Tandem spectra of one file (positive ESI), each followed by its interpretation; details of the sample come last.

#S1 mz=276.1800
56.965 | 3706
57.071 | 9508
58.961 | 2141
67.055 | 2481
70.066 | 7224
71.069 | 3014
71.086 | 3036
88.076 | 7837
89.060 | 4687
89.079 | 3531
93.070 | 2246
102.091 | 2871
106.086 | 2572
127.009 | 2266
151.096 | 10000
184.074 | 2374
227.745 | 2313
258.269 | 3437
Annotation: Tentative composition C13H26NO5+. This scan alone may not settle the call. Confidence 0.83. Retention time: 316 s.
Peaks: 151.096 = C6H15O4+ (C7H11NO lost); 93.070 = C7H9+ (C6H17NO5 lost); 89.060 = C4H9O2+ (C9H17NO3 lost); 71.086 = C5H11+; 67.055 = C5H7+; 57.071 = C4H9+

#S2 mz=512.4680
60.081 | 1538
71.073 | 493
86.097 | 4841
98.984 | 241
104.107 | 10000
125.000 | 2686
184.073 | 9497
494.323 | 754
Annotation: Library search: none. No formula scored well. Small ions: 104.107 C5H14NO+, 86.097 C5H12N+, 60.081 C3H10N+. Often a marker: 104.107 (choline); isomers are possible. Retention time: 316 s.

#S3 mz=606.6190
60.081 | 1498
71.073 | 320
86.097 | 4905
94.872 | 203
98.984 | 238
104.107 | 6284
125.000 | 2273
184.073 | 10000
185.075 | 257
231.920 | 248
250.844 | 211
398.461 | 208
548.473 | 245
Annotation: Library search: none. No formula scored well. Small ions: 104.107 C5H14NO+, 86.097 C5H12N+, 60.081 C3H10N+. Often a marker: 104.107 (choline); isomers are possible. Retention time: 316 s.

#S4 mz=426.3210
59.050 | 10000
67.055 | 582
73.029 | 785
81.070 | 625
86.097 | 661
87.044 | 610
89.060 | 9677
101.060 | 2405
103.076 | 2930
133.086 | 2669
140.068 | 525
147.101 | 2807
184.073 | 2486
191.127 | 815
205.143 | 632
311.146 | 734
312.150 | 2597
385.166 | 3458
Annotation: Tentative composition C24H44NO5+. Confidence 0.70. Retention time: 317 s.
Peaks: 205.143 = C10H21O4+; 191.127 = C9H19O4+; 147.101 = C7H15O3+; 103.076 = C5H11O2+; 101.060 = C5H9O2+; 87.044 = C4H7O2+; 86.097 = C5H12N+; 81.070 = C6H9+; 73.029 = C3H5O2+; 67.055 = C5H7+; 59.050 = C3H7O+

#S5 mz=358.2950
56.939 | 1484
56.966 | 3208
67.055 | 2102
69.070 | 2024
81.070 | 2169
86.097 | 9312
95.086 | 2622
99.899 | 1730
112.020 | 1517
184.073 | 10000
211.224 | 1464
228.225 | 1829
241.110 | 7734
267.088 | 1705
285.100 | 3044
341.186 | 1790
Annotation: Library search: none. No formula scored well. Small ions: 95.086 C7H11+, 86.097 C5H12N+, 81.070 C6H9+, 69.070 C5H9+, 67.055 C5H7+. Retention time: 317 s.

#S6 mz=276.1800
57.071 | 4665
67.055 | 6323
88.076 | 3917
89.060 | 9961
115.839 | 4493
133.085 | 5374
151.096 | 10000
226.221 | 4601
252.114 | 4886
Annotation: Tentative composition C13H26NO5+. Confidence 0.51. Retention time: 317 s.
Peaks: 151.096 = C6H15O4+ (C7H11NO lost); 89.060 = C4H9O2+ (C9H17NO3 lost); 88.076 = C4H10NO+ (C9H16O4 lost); 67.055 = C5H7+; 57.071 = C4H9+
Ranked candidates for C13H27NO6 [M+H-H2O]+: 0.16 CC(C)(C)OC(=O)NCCOCCOCCOCCO; 0.84 something else

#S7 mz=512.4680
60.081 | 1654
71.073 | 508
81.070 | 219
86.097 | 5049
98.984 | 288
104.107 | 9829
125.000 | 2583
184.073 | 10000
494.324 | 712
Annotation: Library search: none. No formula scored well. Small ions: 104.107 C5H14NO+, 86.097 C5H12N+, 60.081 C3H10N+. Often a marker: 104.107 (choline); isomers are possible. Retention time: 317 s.

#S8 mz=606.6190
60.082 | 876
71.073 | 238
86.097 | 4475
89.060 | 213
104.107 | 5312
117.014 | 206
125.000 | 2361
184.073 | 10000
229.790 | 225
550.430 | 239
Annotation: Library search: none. No formula scored well. Small ions: 104.107 C5H14NO+, 86.097 C5H12N+, 60.082 C3H10N+. Often a marker: 104.107 (choline); isomers are possible. Retention time: 318 s.

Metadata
Source: Papio
MS platform: Q Exactive
Preparation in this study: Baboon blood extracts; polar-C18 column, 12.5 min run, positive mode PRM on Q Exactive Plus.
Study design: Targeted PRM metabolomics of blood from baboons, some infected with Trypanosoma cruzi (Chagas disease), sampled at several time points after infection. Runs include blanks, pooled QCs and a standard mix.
Material: blood
Method: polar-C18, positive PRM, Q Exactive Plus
Title: Massive UTEP BB Pos PRM 04192019
